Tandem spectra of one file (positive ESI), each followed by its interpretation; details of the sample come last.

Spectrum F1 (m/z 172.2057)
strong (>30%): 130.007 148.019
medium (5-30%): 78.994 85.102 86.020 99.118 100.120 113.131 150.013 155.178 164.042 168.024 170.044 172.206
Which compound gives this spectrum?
Tentative composition C11H26N+. Some main peaks are unassigned, so the spectrum may be mixed. tR 203 s.

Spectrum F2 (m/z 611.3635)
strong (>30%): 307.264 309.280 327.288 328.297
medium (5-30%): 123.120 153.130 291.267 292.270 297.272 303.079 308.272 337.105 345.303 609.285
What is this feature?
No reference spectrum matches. No formula scored well. tR 205 s.

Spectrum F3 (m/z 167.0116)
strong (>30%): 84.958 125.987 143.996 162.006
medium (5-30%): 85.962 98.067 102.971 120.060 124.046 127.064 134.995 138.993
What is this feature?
Reads as inorganic or metal-containing ion. Estimated probability 0.80. tR 206 s.

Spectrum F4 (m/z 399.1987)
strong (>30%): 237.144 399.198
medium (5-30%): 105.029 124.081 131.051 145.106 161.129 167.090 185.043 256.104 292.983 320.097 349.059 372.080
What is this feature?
Tentative composition C18H32NaO8+. tR 206 s.

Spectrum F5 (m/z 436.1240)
strong (>30%): 274.071 [C14H12NO5+] 436.125 [C20H22NO10+ (precursor)]
medium (5-30%): 105.038 231.057 273.145 275.072
Identity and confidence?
Ion C20H22NO10+, likely [M+H]+ of C20H21NO10; structure open. A better scan would help confirm this. Estimated probability 0.83. tR 208 s.

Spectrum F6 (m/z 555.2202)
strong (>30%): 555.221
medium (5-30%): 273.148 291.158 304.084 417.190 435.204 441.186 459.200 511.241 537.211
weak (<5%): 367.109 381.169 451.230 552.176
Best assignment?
Tentative composition C28H36NaO10+. A better scan would help confirm this. tR 208 s.

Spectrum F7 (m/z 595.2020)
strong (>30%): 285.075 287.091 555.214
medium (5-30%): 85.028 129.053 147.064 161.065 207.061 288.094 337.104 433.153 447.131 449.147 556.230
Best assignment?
Ion formula C28H35O14+; adduct and structure open. tR 209 s.

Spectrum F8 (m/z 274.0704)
strong (>30%): 274.070 [C14H12NO5+ (precursor)]
medium (5-30%): 231.053 [C12H9NO4+•] 234.952
weak (<5%): 151.036 168.049 186.050 199.927 203.058 [C11H9NO3+•] 230.045 233.087 242.921 252.951 258.995 259.044
Which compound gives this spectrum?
Ion C14H12NO5+, likely [M+H]+ of C14H11NO5; structure open. Estimated probability 0.82. tR 210 s.

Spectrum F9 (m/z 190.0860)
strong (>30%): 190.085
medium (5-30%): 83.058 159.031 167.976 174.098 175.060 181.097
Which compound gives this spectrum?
Tentative composition C11H12NO2+. tR 212 s.

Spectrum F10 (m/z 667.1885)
strong (>30%): 361.092 [C18H17O8+]
medium (5-30%): 346.065 362.096 667.187 [C30H35O17+ (precursor)]
weak (<5%): 272.065 328.051 361.037
Identity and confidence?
Ion C30H35O17+, likely [M+H]+ of C30H34O17; structure open. A better scan would help confirm this. Estimated probability 0.76. tR 213 s.
Ranked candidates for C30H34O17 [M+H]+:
Sudachiin B, COc1cc(-c2cc(=O)c3c(O)c(OC)c(O)c(OC)c3o2)ccc1OC1OC(COC(=O)CC(C)(O)COC=O)C(O)C(O)C1O: 0.06
COc1cc(-c2cc(=O)c3c(O)c(OC)c(OC(=O)CC(C)(O)CC(=O)O)c(OC)c3o2)ccc1OC1OC(CO)C(O)C(O)C1O: 0.06
Sudachiin C, COc1cc(-c2cc(=O)c3c(O)c(OC)c(OC4OC(COC(=O)CC(C)(O)COC=O)C(O)C(O)C4O)c(OC)c3o2)ccc1O: 0.04
COc1cc(-c2cc(=O)c3c(O)c(OC)c(OC4OC(COC(=O)CC(C)(O)CC(=O)O)C(O)C(O)C4O)c(OC)c3o2)ccc1O: 0.03
something else: 0.81

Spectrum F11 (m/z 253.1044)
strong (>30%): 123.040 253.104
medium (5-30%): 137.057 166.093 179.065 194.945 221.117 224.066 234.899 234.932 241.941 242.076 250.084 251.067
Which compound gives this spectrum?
Tentative composition C11H18NaO5+. This spectrum alone may not be enough to confirm it. tR 214 s.

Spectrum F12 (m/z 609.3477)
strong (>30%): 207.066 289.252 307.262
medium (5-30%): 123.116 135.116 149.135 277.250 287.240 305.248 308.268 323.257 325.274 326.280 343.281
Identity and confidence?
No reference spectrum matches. No formula scored well. Fragments with one fitting formula: 123.116 C9H15+. tR 214 s.

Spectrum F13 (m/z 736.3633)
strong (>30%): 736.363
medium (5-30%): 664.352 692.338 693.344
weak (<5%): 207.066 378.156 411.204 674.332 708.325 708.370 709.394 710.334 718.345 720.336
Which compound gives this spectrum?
Tentative composition C35H51N7NaO9+. tR 215 s.

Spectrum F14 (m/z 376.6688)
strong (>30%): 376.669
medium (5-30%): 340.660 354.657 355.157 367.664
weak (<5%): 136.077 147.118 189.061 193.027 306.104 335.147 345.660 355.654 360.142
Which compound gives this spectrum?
Reads as inorganic or metal-containing ion. A better scan would help confirm this. Estimated probability 0.70. tR 216 s.

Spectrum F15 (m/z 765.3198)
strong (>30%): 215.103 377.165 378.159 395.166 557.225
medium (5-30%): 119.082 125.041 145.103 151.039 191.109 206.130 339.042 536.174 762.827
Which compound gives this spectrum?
Tentative composition C34H53O19+. A better scan would help confirm this. tR 218 s.

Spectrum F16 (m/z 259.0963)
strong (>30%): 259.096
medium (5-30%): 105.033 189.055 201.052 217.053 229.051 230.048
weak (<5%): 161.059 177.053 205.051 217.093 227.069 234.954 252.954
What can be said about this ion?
Ion formula C15H15O4+; adduct and structure open. tR 218 s.

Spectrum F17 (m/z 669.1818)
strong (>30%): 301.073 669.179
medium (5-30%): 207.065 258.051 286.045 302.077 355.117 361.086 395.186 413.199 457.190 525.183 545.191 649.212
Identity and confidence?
Ion formula C33H33O15+; adduct and structure open. A better scan would help confirm this. tR 221 s.

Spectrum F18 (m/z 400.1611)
strong (>30%): 134.060 [C8H8NO+]
medium (5-30%): 79.054 [C6H7+] 85.065 [C5H9O+] 135.064 211.064 278.119 296.114 [C15H14N5O2+] 319.058 323.855 356.965 360.095 361.118 375.103 400.159 [C19H22N5O5+ (precursor)]
What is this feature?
Tentative composition C19H22N5O5+. Estimated probability 0.57. tR 222 s.

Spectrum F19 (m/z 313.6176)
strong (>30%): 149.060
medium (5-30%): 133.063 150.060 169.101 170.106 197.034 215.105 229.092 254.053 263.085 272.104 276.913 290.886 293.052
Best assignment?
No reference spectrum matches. No formula scored well. tR 222 s.

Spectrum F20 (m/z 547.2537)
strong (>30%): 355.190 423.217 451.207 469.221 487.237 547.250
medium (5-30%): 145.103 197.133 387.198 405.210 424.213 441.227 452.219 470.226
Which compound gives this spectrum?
Tentative composition C29H39O10+. A better scan would help confirm this. tR 222 s.

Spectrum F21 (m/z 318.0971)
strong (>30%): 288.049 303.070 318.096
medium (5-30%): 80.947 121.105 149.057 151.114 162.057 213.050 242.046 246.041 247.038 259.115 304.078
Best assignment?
Ion C16H16NO6+, likely [M+H]+ of C16H15NO6; structure open. tR 223 s.

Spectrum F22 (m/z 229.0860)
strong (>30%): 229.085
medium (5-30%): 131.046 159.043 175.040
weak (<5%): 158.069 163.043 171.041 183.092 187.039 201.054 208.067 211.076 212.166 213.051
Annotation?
Ion formula C14H13O3+; adduct and structure open. tR 224 s.

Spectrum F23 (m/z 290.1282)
strong (>30%): 130.065 [C9H8N+] 290.129 [C18H16N3O+ (precursor)]
medium (5-30%): 161.069 233.107 [C16H13N2+ (C2H3NO lost)]
weak (<5%): 132.044 [C8H6NO+] 143.062 144.044 [C9H6NO+] 198.077 [C12H10N2O+•] 206.097 [C15H12N+ (C3H4N2O lost)] 234.110 247.094 259.084
Best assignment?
Ion C18H16N3O+, likely [M+H]+ of C18H15N3O; structure open. Estimated probability 0.88. tR 225 s.

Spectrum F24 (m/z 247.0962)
strong (>30%): 189.054 [C11H9O3+ (C3H6O lost)] 247.094 [C14H15O4+ (precursor)]
medium (5-30%): 111.967 117.998 122.024 131.051 131.976 149.100 175.043 185.929 190.065 219.185 229.083 238.067
What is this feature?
Tentatively Diallyl phthalate, C=CCOC(=O)c1ccccc1C(=O)OCC=C (C14H14O4, [M+H]+). Estimated probability 0.56. tR 225 s.
Ranked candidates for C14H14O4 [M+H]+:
Diallyl phthalate, C=CCOC(=O)c1ccccc1C(=O)OCC=C: 0.56
something else: 0.44

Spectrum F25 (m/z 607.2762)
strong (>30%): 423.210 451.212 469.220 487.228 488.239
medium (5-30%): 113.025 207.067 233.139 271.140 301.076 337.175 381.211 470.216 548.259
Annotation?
Tentative composition C31H43O12+. A better scan would help confirm this. tR 226 s.

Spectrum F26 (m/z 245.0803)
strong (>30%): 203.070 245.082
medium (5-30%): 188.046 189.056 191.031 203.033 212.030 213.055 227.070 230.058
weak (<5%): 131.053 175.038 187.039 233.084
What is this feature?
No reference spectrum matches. No formula scored well. Precursor loses H2O to 227.070, CH4O to 213.055, C2H2O to 203.070, C3H6 to 203.033. tR 228 s.

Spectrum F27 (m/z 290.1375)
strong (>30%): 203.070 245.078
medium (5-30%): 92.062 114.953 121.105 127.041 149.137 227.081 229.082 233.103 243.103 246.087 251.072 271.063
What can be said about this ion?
Tentative composition C16H20NO4+. A better scan would help confirm this. tR 230 s.

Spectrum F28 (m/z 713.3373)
strong (>30%): 713.342 [C37H45N8O7+ (precursor)]
medium (5-30%): 159.091 [C10H11N2+] 256.142 [C13H16N6+•] 284.140 381.193 383.675 474.212 [C26H28N5O4+] 685.342 [C36H45N8O6+ (CO lost)] 686.343
weak (<5%): 130.063 195.112 [C10H15N2O2+] 353.193 [C15H25N6O4+] 528.253 643.311
Identity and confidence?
Ion C37H45N8O7+, likely [M+H]+ of C37H44N8O7; structure open. Likely class: Carboxylic acids and derivatives. A better scan would help confirm this. Estimated probability 0.92. tR 234 s.
Ranked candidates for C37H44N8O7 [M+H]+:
CC1NC(=O)CNC(=O)CNC(=O)C(Cc2ccccc2)NC(=O)C(Cc2c[nH]c3ccccc23)NC(=O)C2CCCN2C(=O)C2CCCN2C1=O (in silico): 0.19
something else: 0.81

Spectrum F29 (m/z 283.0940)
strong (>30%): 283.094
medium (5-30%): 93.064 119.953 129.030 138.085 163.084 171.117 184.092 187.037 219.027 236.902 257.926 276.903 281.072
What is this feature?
Ion formula C15H16NaO4+; adduct and structure open. This ion alone may not settle the call. tR 234 s.

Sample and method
Species: Citrus sinensis
Mass spectrometer: maXis 4G
Preparation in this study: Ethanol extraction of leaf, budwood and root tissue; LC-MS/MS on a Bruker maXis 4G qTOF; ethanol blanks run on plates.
Disease rating: 3.5
Extract: ethanol
Genotype: rootstock Sour Orange
Material: Leaf
Setting: orchard grove
Strain: Parson Brown scion
Health: Sick
Dataset: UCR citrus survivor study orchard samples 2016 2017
